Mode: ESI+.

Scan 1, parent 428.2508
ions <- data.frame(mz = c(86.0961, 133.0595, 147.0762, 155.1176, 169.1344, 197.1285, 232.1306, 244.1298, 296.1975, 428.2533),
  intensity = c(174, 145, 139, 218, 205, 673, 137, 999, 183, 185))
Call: Likely formula C19H33N5O6 ([M+H]+, ion C19H34N5O6+). (p = 0.81). RT 118 s.
Annotated peaks: 232.1306: C14H18NO2+ | 197.1285: C10H17N2O2+ | 155.1176: C8H15N2O+ | 147.0762: C5H11N2O3+ | 133.0595: C4H9N2O3+ | 86.0961: C5H12N+

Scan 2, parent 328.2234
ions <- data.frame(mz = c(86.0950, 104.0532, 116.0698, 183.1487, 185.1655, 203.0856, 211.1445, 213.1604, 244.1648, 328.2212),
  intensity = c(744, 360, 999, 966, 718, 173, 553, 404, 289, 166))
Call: [M+H]+ of C16H29N3O4; a weak lead is Ile-Val-Pro, CCC(C)C(N)C(=O)NC(C(=O)N1CCCC1C(=O)O)C(C)C or something close to it. (p = 0.52). RT 119 s.
Structure candidates for C16H29N3O4 [M+H]+, most likely first: Val-Leu-Pro, CC(C)CC(NC(=O)C(N)C(C)C)C(=O)N1CCCC1C(=O)O: 29% | Val-Ile-Pro, CCC(C)C(NC(=O)C(N)C(C)C)C(=O)N1CCCC1C(=O)O: 15% | Ile-Val-Pro, CCC(C)C(N)C(=O)NC(C(=O)N1CCCC1C(=O)O)C(C)C: 3% | Leu-Val-Pro, CC(C)CC(N)C(=O)NC(C(=O)N1CCCC1C(=O)O)C(C)C: 3% | other: 50%
Annotated peaks: 328.2212: C16H30N3O4+ precursor | 244.1648: C11H22N3O3+ | 213.1604: C11H21N2O2+ | 211.1445: C11H19N2O2+ | 185.1655: C10H21N2O+ | 183.1487: C10H19N2O+ | 116.0698: C5H10NO2+ | 86.0950: C5H12N+

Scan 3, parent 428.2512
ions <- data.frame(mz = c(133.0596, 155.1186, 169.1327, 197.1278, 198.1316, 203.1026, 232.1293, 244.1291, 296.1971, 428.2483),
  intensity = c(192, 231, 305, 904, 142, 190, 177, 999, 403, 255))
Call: Likely formula C19H33N5O6 ([M+H]+, ion C19H34N5O6+). (p = 0.80). RT 119 s.
Annotated peaks: 428.2483: C19H34N5O6+ precursor | 203.1026: C8H15N2O4+ | 197.1278: C10H17N2O2+ | 169.1327: C9H17N2O+ | 133.0596: C4H9N2O3+

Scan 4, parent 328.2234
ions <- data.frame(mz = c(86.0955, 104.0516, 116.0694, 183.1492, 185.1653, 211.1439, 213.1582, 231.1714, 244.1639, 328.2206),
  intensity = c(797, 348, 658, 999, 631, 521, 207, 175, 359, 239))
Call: [M+H]+ of C16H29N3O4; a weak lead is Ile-Val-Pro, CCC(C)C(N)C(=O)NC(C(=O)N1CCCC1C(=O)O)C(C)C or something close to it. Likely class: Carboxylic acids and derivatives. (p = 0.52). RT 119 s.
Structure candidates for C16H29N3O4 [M+H]+, most likely first: Val-Leu-Pro, CC(C)CC(NC(=O)C(N)C(C)C)C(=O)N1CCCC1C(=O)O: 29% | Val-Ile-Pro, CCC(C)C(NC(=O)C(N)C(C)C)C(=O)N1CCCC1C(=O)O: 15% | Ile-Val-Pro, CCC(C)C(N)C(=O)NC(C(=O)N1CCCC1C(=O)O)C(C)C: 3% | Leu-Val-Pro, CC(C)CC(N)C(=O)NC(C(=O)N1CCCC1C(=O)O)C(C)C: 3% | other: 50%
Annotated peaks: 328.2206: C16H30N3O4+ precursor | 244.1639: C11H22N3O3+ | 213.1582: C11H21N2O2+ | 211.1439: C11H19N2O2+ | 185.1653: C10H21N2O+ | 183.1492: C10H19N2O+ | 116.0694: C5H10NO2+ | 86.0955: C5H12N+

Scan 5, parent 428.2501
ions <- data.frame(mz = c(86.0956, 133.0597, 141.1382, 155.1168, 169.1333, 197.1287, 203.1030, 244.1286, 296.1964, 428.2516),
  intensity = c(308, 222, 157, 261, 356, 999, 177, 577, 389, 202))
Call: Likely formula C19H33N5O6 ([M+H]+, ion C19H34N5O6+). (p = 0.80). RT 120 s.
Annotated peaks: 428.2516: C19H34N5O6+ precursor | 296.1964: C15H26N3O3+ | 244.1286: C10H18N3O4+ | 203.1030: C8H15N2O4+ | 197.1287: C10H17N2O2+ | 169.1333: C9H17N2O+ | 155.1168: C8H15N2O+ | 141.1382: C8H17N2+ | 133.0597: C4H9N2O3+ | 86.0956: C5H12N+

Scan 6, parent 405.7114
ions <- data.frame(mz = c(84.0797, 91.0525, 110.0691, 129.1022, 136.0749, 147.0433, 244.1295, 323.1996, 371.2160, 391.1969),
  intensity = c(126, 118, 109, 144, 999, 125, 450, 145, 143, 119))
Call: Low-mass fragments fit 84.0797 C5H10N+. RT 121 s.

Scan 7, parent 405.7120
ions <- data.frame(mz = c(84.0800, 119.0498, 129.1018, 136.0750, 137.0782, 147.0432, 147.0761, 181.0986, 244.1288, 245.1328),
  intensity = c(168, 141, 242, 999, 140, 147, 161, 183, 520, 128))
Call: Low-mass fragments fit 84.0800 C5H10N+. RT 122 s.

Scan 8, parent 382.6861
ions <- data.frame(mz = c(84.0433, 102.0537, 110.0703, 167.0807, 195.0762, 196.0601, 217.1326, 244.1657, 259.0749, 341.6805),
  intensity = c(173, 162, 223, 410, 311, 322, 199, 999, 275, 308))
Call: Low-mass fragments fit 102.0537 C4H8NO2+. RT 124 s.

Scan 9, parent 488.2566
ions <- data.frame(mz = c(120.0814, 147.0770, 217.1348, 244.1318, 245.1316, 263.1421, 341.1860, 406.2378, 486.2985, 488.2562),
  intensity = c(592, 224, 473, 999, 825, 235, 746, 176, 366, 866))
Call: No confident match or formula. RT 127 s.

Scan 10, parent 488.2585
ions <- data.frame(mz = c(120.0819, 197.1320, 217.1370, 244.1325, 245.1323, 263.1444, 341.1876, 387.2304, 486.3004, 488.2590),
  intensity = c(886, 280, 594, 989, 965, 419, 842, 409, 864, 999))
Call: Unknown. RT 128 s.

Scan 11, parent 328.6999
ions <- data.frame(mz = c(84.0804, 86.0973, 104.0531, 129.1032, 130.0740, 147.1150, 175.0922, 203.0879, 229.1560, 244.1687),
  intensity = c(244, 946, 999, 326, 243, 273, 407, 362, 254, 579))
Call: Low-mass fragments fit 86.0973 C5H12N+, 84.0804 C5H10N+. RT 128 s.

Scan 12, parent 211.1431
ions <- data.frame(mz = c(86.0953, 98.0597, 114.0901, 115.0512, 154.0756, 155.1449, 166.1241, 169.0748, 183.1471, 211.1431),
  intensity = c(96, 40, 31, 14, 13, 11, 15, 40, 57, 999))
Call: [M+H]+ of C11H18N2O2; a weak lead is Cyclo(proline-leucine), CC(C)CC1NC(=O)C2CCCN2C1=O or something close to it. Likely class: Carboxylic acids and derivatives. (p = 0.63). RT 200 s.
Structure candidates for C11H18N2O2 [M+H]+, most likely first: Cyclo(proline-leucine), CC(C)CC1NC(=O)C2CCCN2C1=O: 34% | CCCCC1NC(=O)C2CCCN2C1=O: 9% | other: 57%
Annotated peaks: 211.1431: C11H19N2O2+ precursor | 183.1471: C10H19N2O+ | 114.0901: C6H12NO+ | 98.0597: C5H8NO+ | 86.0953: C5H12N+

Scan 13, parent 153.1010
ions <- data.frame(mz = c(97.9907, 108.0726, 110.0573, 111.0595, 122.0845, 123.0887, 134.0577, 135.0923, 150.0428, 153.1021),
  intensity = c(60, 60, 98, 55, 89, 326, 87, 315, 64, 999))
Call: Ion formula C8H13N2O+; adduct and structure open. A better scan would help confirm this. RT 201 s.

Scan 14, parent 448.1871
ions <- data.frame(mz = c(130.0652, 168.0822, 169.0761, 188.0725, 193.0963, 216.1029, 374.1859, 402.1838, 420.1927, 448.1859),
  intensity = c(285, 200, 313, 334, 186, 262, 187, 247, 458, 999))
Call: Ion formula probably C25H26N3O5+. (p = 0.82). RT 201 s.
Annotated peaks: 448.1859: C25H26N3O5+ precursor | 420.1927: C24H26N3O4+ | 374.1859: C23H24N3O2+ | 193.0963: C10H13N2O2+ | 169.0761: C11H9N2+ | 130.0652: C9H8N+

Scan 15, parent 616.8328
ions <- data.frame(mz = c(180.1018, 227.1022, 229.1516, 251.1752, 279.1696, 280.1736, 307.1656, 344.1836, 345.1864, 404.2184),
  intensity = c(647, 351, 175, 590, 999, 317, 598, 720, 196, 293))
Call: No confident match or formula. RT 201 s.

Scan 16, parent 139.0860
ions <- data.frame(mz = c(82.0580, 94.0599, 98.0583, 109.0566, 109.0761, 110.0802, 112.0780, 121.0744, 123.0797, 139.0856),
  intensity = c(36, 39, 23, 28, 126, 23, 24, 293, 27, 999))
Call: Likely formula C7H10N2O ([M+H]+, ion C7H11N2O+). A better scan would help confirm this. (p = 0.86). RT 201 s.
Structure candidates for C7H10N2O [M+H]+, most likely first: 3-(2-methyl-1H-imidazol-5-yl)prop-2-en-1-ol, Cc1ncc(C=CCO)[nH]1: 34% | 4,4a,5,8-tetrahydro-2H-pyrido[2,3-d][1,3]oxazine, C1=CNC2=NCOCC2C1: 6% | (5,6-dimethylpyrimidin-4-yl)methanol, Cc1ncnc(CO)c1C: 4% | other: 56%
Annotated peaks: 139.0856: C7H11N2O+ precursor | 121.0744: C7H9N2+ | 109.0761: C6H9N2+ | 98.0583: C5H8NO+

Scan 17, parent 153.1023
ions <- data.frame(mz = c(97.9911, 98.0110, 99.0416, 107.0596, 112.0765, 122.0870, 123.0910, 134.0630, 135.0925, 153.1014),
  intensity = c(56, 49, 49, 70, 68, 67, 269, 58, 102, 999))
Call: Likely formula C8H12N2O ([M+H]+, ion C8H13N2O+). RT 203 s.

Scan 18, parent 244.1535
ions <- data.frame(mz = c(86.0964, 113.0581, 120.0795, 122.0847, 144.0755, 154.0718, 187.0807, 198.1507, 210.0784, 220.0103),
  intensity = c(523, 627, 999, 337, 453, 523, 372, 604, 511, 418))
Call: Ion formula probably C12H22NO4+. RT 205 s.

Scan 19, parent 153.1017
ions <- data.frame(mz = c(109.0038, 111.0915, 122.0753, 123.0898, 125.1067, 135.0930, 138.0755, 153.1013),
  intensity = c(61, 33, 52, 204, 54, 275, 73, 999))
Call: Ion formula C8H13N2O+; adduct and structure open. A better scan would help confirm this. RT 206 s.

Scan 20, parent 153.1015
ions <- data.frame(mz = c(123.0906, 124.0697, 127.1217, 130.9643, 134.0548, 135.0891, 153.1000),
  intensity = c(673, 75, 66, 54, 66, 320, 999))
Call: Likely formula C8H12N2O ([M+H]+, ion C8H13N2O+). A better scan would help confirm this. (p = 0.87). RT 207 s.
Structure candidates for C8H12N2O [M+H]+, most likely first: CCc1cncc(CCO)n1 (in silico): 9% | Cc1cnc(CCO)c(C)n1 (in silico): 3% | CCc1cnc(CCO)cn1 (in silico): 3% | other: 85%
Annotated peaks: 153.1000: C8H13N2O+ precursor | 135.0891: C8H11N2+ | 123.0906: C7H11N2+

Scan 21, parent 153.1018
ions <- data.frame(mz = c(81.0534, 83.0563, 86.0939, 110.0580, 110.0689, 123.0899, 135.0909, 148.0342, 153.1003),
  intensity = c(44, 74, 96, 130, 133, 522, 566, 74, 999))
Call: Ion formula probably C8H13N2O+. (p = 0.53). RT 207 s.
Annotated peaks: 153.1003: C8H13N2O+ precursor | 135.0909: C8H11N2+ | 123.0899: C7H11N2+ | 110.0580: C6H8NO+

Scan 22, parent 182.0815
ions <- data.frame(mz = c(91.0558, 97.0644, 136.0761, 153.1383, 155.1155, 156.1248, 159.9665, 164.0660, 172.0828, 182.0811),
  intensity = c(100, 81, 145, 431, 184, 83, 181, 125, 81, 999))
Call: Likely formula C9H11NO3 ([M+H]+, ion C9H12NO3+). RT 208 s.

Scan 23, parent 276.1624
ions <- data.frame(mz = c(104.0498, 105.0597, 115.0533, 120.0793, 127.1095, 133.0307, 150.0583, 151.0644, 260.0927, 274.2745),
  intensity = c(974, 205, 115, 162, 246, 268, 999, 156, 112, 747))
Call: [M+H]+ of C13H25NO3S; probably Met-C8:0, CCCCCCCC(=O)NC(CCSC)C(=O)O or a near isomer. Likely class: Carboxylic acids and derivatives. (p = 0.75). RT 208 s.
Structure candidates for C13H25NO3S [M+H]+, most likely first: Met-C8:0, CCCCCCCC(=O)NC(CCSC)C(=O)O: 43% | other: 57%
Annotated peaks: 150.0583: C5H12NO2S+ | 133.0307: C5H9O2S+ | 127.1095: C8H15O+ | 120.0793: C8H10N+ | 115.0533: C9H7+ | 104.0498: C7H6N+

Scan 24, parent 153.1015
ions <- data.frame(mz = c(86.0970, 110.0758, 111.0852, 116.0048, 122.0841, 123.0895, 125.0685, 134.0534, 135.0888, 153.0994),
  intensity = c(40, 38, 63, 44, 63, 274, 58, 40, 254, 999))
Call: Mass differences fit C2H4 to 125.0685, CH2O to 123.0895. Low-mass fragments fit 86.0970 C5H12N+. RT 208 s.

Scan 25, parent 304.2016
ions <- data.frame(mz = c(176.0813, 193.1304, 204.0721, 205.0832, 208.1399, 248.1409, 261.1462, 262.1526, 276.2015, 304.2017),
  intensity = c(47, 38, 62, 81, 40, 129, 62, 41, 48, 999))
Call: Ion formula probably C17H26N3O2+. A better scan would help confirm this. RT 209 s.

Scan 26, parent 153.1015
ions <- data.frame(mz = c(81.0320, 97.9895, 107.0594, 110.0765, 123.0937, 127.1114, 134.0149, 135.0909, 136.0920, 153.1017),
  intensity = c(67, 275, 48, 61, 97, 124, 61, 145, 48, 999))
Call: Ion formula probably C8H13N2O+. A better scan would help confirm this. RT 209 s.

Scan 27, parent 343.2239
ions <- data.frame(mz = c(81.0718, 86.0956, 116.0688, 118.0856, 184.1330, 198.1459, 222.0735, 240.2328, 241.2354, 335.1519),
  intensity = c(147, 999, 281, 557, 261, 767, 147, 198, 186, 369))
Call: Ion formula probably C17H31N2O5+. A better scan would help confirm this. (p = 0.85). RT 210 s.
Annotated peaks: 240.2328: C15H30NO+ | 198.1459: C11H20NO2+ | 184.1330: C10H18NO2+ | 118.0856: C5H12NO2+ | 116.0688: C5H10NO2+ | 86.0956: C5H12N+

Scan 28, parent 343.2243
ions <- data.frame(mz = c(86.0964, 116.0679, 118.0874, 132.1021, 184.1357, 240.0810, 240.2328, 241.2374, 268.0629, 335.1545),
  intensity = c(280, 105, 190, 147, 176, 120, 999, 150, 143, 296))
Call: Ion formula probably C17H31N2O5+. A better scan would help confirm this. (p = 0.85). RT 211 s.
Annotated peaks: 240.2328: C15H30NO+ | 132.1021: C6H14NO2+ | 86.0964: C5H12N+

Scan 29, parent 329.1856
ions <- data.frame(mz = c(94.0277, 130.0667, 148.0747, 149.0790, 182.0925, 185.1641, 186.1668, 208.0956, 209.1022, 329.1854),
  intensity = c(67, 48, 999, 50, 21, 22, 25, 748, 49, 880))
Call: Ion formula probably C19H25N2O3+. (p = 0.67). RT 213 s.
Annotated peaks: 329.1854: C19H25N2O3+ precursor | 208.0956: C11H14NO3+ | 148.0747: C9H10NO+ | 94.0277: C5H4NO+

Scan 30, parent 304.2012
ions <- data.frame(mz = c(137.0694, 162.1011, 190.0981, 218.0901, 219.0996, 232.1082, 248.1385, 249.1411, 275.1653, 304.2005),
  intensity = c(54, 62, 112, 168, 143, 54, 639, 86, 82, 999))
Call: Likely formula C17H25N3O2 ([M+H]+, ion C17H26N3O2+). (p = 0.83). RT 213 s.
Annotated peaks: 304.2005: C17H26N3O2+ precursor | 248.1385: C13H18N3O2+ | 232.1082: C12H14N3O2+ | 218.0901: C11H12N3O2+ | 162.1011: C9H12N3+ | 137.0694: C7H9N2O+

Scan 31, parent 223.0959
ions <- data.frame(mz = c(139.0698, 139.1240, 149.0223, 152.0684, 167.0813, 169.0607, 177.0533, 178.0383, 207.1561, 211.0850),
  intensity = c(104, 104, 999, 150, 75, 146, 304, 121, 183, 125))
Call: Likely formula C12H14O4 ([M+H]+, ion C12H15O4+). (p = 0.89). RT 214 s.
Structure candidates for C12H14O4 [M+H]+, most likely first: Diethyl phthalate, CCOC(=O)c1ccccc1C(=O)OCC: 43% | Monobutyl phthalate, CCCCOC(=O)c1ccccc1C(=O)O: 4% | other: 53%
Annotated peaks: 177.0533: C10H9O3+ | 149.0223: C8H5O3+

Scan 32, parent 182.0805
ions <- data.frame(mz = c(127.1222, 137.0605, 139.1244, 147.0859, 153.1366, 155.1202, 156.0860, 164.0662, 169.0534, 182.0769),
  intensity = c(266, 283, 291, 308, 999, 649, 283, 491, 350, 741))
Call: Ion formula probably C9H12NO3+. A better scan would help confirm this. RT 216 s.

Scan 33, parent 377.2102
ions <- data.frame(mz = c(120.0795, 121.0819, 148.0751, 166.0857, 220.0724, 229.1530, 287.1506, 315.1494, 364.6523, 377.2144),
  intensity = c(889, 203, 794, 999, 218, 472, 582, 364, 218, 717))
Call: No confident match or formula. RT 217 s.

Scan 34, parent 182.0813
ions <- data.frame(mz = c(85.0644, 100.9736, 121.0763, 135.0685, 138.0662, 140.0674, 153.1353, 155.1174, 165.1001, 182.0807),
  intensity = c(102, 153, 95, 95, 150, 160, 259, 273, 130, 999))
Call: Ion formula probably C9H12NO3+. RT 219 s.

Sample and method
Organism: Escherichia coli
MS platform: maXis 4G
Medium: tryptic soy broth
Material: culture supernatant
Extract: solid-phase extraction, methanol eluate
Title: AMG Bloom Attack
